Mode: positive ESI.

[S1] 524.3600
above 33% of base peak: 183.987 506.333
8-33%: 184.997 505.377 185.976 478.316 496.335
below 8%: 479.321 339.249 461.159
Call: Tentative composition C26H53NO7P+. The selected precursor is its M+2 isotope peak. RT 17.9 min.

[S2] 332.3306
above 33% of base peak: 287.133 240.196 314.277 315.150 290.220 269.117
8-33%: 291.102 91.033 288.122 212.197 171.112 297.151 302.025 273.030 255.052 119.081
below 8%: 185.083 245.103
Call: Tentative composition C23H42N+. This scan alone may not settle the call. RT 18.0 min.

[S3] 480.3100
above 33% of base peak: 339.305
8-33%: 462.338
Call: A weak lead: LPE 18:1, C23H46NO7P, [M+H]+. This scan alone may not settle the call. Estimated probability 0.64. RT 18.1 min.

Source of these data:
Organism: Mus musculus
Acquired on: LTQ Orbitrap Velos
Material: lung
Method: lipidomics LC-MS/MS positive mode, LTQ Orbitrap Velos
Time: 4 days
Project: Mouse lung lipidome response to a wild type infectious clone of H7N9 Influenza virus and mutants
Keywords: omics, lipidomics, H7N9
